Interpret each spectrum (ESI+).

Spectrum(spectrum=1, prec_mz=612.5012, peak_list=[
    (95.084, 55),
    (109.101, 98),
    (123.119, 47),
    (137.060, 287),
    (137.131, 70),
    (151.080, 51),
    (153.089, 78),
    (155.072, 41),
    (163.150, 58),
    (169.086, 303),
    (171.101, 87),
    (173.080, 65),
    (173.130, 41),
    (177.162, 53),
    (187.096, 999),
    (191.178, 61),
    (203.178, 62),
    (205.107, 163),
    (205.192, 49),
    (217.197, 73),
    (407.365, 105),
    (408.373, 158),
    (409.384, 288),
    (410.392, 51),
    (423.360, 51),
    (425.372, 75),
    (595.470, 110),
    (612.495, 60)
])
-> C39H66NO4+; most likely C39H62O4 as [M+NH4]+. No structure assigned. (p = 0.73). RT = 18.0 min.
Fragment ions: 612.495 precursor; 595.470 C39H63O4+ (NH3 lost); 423.360 C30H47O+; 409.384 C30H49+; 408.373 C30H48+•; 187.096 C9H15O4+; 173.080 C8H13O4+; 171.101 C9H15O3+; 169.086 C9H13O3+; 137.060 C8H9O2+; 109.101 C8H13+

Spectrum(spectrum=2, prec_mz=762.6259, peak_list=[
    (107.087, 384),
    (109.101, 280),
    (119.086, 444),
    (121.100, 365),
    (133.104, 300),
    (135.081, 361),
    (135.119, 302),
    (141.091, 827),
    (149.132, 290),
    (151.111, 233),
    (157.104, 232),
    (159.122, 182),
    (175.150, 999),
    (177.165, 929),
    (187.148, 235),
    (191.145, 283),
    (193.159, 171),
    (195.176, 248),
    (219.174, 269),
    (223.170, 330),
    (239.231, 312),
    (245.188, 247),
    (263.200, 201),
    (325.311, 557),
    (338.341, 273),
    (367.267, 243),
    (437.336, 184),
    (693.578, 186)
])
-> Fragments with one fitting formula: 119.086 C9H11+, 109.101 C8H13+. RT = 18.0 min

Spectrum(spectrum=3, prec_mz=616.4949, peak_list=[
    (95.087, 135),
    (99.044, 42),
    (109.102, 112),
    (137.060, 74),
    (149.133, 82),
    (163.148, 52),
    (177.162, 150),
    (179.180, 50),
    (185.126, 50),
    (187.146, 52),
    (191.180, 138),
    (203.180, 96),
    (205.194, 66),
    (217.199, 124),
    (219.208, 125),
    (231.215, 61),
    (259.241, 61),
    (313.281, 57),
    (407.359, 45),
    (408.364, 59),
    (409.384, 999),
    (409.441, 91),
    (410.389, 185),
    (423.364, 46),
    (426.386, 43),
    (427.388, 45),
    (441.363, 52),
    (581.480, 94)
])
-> Tentative composition C38H66NO5+. (p = 0.81). RT = 18.0 min.
Fragment ions: 423.364 C30H47O+; 409.441 C28H57O+; 409.384 C30H49+; 408.364 C29H46N+; 259.241 C19H31+; 205.194 C15H25+; 179.180 C13H23+; 137.060 C8H9O2+; 109.102 C8H13+; 99.044 C5H7O2+

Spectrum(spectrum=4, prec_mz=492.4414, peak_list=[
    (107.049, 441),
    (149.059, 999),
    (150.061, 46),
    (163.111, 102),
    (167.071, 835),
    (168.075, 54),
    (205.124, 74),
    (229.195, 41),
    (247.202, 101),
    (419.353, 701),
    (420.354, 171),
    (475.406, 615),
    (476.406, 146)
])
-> [M+NH4]+ of C31H54O3; a weak lead is octadecyl 3-(3-tert-butyl-4-hydroxyphenyl)propanoate, CCCCCCCCCCCCCCCCCCOC(=O)CCc1ccc(O)c(C(C)(C)C)c1 or something close to it. Likely class: Fatty Acyls. (p = 0.67). RT = 18.0 min.
Fragment ions: 419.353 C27H47O3+ (C4H11N lost); 229.195 C17H25+; 167.071 C9H11O3+; 163.111 C11H15O+; 149.059 C9H9O2+; 107.049 C7H7O+
Structure candidates for C31H54O3 [M+NH4]+, most likely first: octadecyl 3-(3-tert-butyl-4-hydroxyphenyl)propanoate, CCCCCCCCCCCCCCCCCCOC(=O)CCc1ccc(O)c(C(C)(C)C)c1 0.67; tetradecyl 3-(3,5-ditert-butyl-4-hydroxyphenyl)propanoate, CCCCCCCCCCCCCCOC(=O)CCc1cc(C(C)(C)C)c(O)c(C(C)(C)C)c1 0.04; none of these 0.29

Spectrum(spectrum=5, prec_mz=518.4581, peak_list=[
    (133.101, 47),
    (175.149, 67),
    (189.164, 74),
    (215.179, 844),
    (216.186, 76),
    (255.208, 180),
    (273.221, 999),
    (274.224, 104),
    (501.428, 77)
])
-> Tentative composition C33H60NO3+. (p = 0.80). RT = 18.0 min.
Fragment ions: 501.428 C33H57O3+ (NH3 lost); 273.221 C19H29O+; 215.179 C16H23+

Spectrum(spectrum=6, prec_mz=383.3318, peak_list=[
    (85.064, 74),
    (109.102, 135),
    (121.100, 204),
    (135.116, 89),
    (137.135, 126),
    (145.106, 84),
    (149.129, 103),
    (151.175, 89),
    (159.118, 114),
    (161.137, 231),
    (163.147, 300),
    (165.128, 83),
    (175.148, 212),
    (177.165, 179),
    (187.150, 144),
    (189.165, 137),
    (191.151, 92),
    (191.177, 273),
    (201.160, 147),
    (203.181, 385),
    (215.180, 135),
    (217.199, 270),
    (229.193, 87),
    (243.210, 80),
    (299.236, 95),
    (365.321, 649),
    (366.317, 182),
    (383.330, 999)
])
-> The ion is C27H43O+. RT = 18.0 min

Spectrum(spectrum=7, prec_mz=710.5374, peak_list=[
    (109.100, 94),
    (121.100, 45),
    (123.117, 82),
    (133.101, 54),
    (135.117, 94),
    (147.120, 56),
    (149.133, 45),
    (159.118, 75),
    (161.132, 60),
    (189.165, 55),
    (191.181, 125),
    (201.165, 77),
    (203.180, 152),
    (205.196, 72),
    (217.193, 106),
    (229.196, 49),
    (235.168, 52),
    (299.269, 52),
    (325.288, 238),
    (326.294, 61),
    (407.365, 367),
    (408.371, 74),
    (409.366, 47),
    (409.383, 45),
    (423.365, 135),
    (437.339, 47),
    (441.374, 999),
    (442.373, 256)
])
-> Tentative composition C44H72NO6+. (p = 0.75). RT = 18.0 min.
Fragment ions: 441.374 C30H49O2+; 437.339 C30H45O2+; 409.383 C30H49+; 409.366 C26H49O3+; 407.365 C30H47+; 325.288 C24H37+; 235.168 C15H23O2+; 229.196 C17H25+; 205.196 C15H25+; 201.165 C15H21+; 109.100 C8H13+

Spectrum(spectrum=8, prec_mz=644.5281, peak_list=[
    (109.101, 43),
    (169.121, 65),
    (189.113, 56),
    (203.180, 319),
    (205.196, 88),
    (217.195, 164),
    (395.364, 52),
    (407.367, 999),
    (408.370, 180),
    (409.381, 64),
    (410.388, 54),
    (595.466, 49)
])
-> Tentative composition C40H70NO5+. (p = 0.81). RT = 18.1 min.
Fragment ions: 409.381 C30H49+; 407.367 C30H47+; 217.195 C16H25+; 205.196 C15H25+; 189.113 C9H17O4+; 169.121 C10H17O2+; 109.101 C8H13+

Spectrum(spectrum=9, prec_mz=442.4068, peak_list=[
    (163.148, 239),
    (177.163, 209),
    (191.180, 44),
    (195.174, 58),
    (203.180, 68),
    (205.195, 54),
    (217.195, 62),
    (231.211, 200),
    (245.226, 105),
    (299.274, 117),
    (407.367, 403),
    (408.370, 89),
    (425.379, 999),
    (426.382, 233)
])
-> C30H52NO+; most likely C30H48O as [M+NH4]+. No structure assigned. This scan alone may not settle the call. (p = 0.87). RT = 18.1 min.
Fragment ions: 425.379 C30H49O+ (NH3 lost); 407.367 C30H47+ (H2O + NH3 lost); 299.274 C22H35+; 245.226 C18H29+; 231.211 C17H27+; 217.195 C16H25+; 205.195 C15H25+; 195.174 C13H23O+; 177.163 C13H21+

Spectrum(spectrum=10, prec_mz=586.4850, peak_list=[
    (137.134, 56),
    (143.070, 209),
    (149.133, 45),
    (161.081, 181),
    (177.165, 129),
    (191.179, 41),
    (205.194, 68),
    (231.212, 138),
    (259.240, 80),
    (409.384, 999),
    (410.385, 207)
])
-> [M+NH4]+ of C37H60O4; a weak lead is C=C(C)C1CCC2(C)CCC3(C)C(CCC4C5(C)CCC(OC(=O)CC(C)(C)CC(=O)O)C(C)(C)C5CCC43C)C12 or something close to it. Likely class: Prenol lipids. (p = 0.51). RT = 18.1 min.
Fragment ions: 409.384 C30H49+; 231.212 C17H27+; 205.194 C15H25+; 177.165 C13H21+; 161.081 C7H13O4+; 143.070 C7H11O3+
Structure candidates for C37H60O4 [M+NH4]+, most likely first: C=C(C)C1CCC2(C)CCC3(C)C(CCC4C5(C)CCC(OC(=O)CC(C)(C)CC(=O)O)C(C)(C)C5CCC43C)C12 0.27; none of these 0.73

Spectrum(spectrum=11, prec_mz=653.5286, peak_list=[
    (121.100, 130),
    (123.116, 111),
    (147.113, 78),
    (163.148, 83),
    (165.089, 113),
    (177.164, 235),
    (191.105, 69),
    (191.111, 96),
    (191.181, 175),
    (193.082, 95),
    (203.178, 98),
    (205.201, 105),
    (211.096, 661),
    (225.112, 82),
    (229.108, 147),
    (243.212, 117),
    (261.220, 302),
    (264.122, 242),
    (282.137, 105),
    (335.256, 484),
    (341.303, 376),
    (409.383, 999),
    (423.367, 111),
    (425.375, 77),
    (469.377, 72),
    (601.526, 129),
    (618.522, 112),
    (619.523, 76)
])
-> Tentative composition C41H69N2O4+. This ion alone may not settle the call. (p = 0.86). RT = 18.1 min.
Fragment ions: 469.377 C30H49N2O2+; 409.383 C30H49+; 341.303 C21H41O3+; 335.256 C21H35O3+; 282.137 C17H18N2O2+•; 264.122 C14H18NO4+; 261.220 C18H29O+; 243.212 C18H27+; 229.108 C14H15NO2+•; 225.112 C12H17O4+; 211.096 C11H15O4+; 177.164 C13H21+; 147.113 C6H15N2O2+

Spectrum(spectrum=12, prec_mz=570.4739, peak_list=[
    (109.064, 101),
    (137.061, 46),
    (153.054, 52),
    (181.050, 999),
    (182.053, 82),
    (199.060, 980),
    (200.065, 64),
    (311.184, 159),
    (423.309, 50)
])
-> C33H64NO6+; most likely C33H60O6 as [M+NH4]+. No structure assigned. (p = 0.84). RT = 18.1 min.
Fragment ions: 311.184 C17H27O5+; 199.060 C9H11O5+; 181.050 C9H9O4+; 153.054 C8H9O3+; 137.061 C8H9O2+; 109.064 C7H9O+
Structure candidates for C33H60O6 [M+NH4]+, most likely first: tris(2-ethylhexyl) cyclohexane-1,2,4-tricarboxylate, CCCCC(CC)COC(=O)C1CCC(C(=O)OCC(CC)CCCC)C(C(=O)OCC(CC)CCCC)C1 0.16; tris(2-ethylhexyl) cyclohexane-1,2,3-tricarboxylate, CCCCC(CC)COC(=O)C1CCCC(C(=O)OCC(CC)CCCC)C1C(=O)OCC(CC)CCCC 0.10; tris(2-ethylhexyl) cyclohexane-1,3,5-tricarboxylate, CCCCC(CC)COC(=O)C1CC(C(=O)OCC(CC)CCCC)CC(C(=O)OCC(CC)CCCC)C1 0.07; trioctyl cyclohexane-1,3,5-tricarboxylate, CCCCCCCCOC(=O)C1CC(C(=O)OCCCCCCCC)CC(C(=O)OCCCCCCCC)C1 0.05; tris(6-methylheptyl) cyclohexane-1,3,5-tricarboxylate, CC(C)CCCCCOC(=O)C1CC(C(=O)OCCCCCC(C)C)CC(C(=O)OCCCCCC(C)C)C1 0.04; none of these 0.58

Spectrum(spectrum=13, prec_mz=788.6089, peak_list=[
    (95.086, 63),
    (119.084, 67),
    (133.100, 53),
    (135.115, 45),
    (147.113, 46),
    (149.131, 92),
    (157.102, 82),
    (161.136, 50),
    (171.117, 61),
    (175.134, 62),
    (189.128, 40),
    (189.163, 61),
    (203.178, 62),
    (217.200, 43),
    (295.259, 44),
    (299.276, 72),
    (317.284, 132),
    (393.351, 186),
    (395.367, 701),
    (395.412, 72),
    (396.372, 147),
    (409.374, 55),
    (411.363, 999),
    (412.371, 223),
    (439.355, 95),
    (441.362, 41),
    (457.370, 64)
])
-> Fragments with one fitting formula: 171.117 C13H15+, 157.102 C12H13+, 95.086 C7H11+. RT = 18.1 min

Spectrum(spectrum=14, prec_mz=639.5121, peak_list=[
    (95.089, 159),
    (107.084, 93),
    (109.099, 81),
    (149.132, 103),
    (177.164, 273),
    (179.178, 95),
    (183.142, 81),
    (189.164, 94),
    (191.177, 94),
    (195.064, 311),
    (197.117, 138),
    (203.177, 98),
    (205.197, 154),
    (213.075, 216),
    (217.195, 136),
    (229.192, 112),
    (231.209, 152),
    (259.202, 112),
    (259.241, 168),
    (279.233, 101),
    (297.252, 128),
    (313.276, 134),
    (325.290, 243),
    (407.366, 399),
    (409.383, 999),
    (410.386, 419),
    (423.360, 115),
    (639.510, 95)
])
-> Unassigned. RT = 18.1 min

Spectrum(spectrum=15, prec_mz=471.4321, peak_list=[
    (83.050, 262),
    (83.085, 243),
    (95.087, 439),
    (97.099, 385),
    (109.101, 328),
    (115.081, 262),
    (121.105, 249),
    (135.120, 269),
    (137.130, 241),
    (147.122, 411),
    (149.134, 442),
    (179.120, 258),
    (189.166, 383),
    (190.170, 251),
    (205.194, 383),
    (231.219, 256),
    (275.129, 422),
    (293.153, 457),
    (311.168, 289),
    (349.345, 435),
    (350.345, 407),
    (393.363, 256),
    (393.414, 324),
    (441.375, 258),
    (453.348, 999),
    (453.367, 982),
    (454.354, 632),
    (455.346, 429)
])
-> Fragments with one fitting formula: 109.101 C8H13+, 83.085 C6H11+, 83.050 C5H7O+. RT = 18.1 min

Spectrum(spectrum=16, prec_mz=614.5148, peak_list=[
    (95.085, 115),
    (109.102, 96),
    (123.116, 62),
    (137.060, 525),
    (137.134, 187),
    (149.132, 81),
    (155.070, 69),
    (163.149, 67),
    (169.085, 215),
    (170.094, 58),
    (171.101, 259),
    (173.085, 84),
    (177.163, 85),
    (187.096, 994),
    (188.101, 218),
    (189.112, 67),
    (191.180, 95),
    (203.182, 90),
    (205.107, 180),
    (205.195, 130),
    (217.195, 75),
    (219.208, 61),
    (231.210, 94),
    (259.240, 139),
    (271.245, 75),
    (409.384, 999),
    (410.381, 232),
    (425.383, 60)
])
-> Tentative composition C39H68NO4+. (p = 0.72). RT = 18.1 min.
Fragment ions: 409.384 C30H49+; 259.240 C19H31+; 231.210 C17H27+; 217.195 C16H25+; 205.195 C15H25+; 189.112 C9H17O4+; 187.096 C9H15O4+; 177.163 C13H21+; 171.101 C9H15O3+; 169.085 C9H13O3+; 155.070 C8H11O3+; 137.060 C8H9O2+; 109.102 C8H13+; 95.085 C7H11+
Structure candidates for C39H64O4 [M+NH4]+, most likely first: CC1(C)CCC2(C)CCC3(C)C(=CCC4C5(C)CCC(OC(=O)CCCCCCCC(=O)O)C(C)(C)C5CCC43C)C2C1 0.13; C=C(C)C1CCC2(CCC)CCC3(C)C(CCC4C5(C)CCC(OC(=O)CC(C)(C)CC(=O)O)C(C)(C)C5CCC43C)C12 0.08; C=C(C)C1CCC2(CCCC)CCC3(C)C(CCC4C5(C)CCC(OC(=O)CC(C)(C)C(=O)O)C(C)(C)C5CCC43C)C12 0.03; none of these 0.76

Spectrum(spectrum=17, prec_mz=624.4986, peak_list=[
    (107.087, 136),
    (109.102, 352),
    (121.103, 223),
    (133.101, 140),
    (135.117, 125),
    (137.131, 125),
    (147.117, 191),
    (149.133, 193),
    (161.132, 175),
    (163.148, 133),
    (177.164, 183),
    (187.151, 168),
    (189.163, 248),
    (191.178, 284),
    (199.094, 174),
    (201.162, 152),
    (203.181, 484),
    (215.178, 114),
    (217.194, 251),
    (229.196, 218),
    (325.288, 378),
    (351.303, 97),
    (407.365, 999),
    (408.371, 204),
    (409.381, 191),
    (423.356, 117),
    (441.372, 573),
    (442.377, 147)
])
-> C40H66NO4+; most likely C40H62O4 as [M+NH4]+. No structure assigned. (p = 0.85). RT = 18.2 min.
Fragment ions: 441.372 C30H49O2+; 409.381 C30H49+; 407.365 C30H47+; 351.303 C26H39+; 325.288 C24H37+; 229.196 C17H25+; 217.194 C16H25+; 215.178 C16H23+; 177.164 C13H21+; 147.117 C11H15+

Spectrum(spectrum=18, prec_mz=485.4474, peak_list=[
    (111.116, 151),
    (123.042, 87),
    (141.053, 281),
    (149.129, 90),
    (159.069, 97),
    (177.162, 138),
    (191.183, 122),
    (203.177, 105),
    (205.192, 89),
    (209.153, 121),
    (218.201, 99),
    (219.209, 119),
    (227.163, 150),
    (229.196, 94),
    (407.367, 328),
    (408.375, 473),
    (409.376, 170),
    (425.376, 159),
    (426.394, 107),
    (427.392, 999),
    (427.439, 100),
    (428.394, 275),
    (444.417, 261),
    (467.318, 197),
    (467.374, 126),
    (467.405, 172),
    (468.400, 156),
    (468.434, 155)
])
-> Tentative composition C32H57N2O+. This ion alone may not settle the call. RT = 18.2 min

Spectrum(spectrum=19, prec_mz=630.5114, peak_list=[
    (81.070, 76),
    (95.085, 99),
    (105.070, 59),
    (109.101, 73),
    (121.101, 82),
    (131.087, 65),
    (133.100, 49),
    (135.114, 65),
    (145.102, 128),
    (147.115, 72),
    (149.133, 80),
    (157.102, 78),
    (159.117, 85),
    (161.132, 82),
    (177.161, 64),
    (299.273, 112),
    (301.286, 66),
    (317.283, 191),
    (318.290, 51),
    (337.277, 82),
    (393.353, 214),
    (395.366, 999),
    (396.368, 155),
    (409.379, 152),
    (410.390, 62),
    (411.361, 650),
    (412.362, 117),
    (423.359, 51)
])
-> Tentative composition C39H68NO5+. (p = 0.72). RT = 18.2 min.
Fragment ions: 411.361 C29H47O+; 395.366 C29H47+; 393.353 C29H45+; 317.283 C22H37O+; 299.273 C22H35+; 159.117 C12H15+; 157.102 C12H13+; 109.101 C8H13+; 105.070 C8H9+; 95.085 C7H11+; 81.070 C6H9+

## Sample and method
Source given for the study: eudicotyledons
MS platform: Maxis II q-TOF
Study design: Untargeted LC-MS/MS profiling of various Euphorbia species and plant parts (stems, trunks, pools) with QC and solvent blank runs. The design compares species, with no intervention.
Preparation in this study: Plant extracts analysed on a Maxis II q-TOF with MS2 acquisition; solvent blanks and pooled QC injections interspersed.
Title: Various plant parts
Tags: Euphorbia, LC-MS
Repository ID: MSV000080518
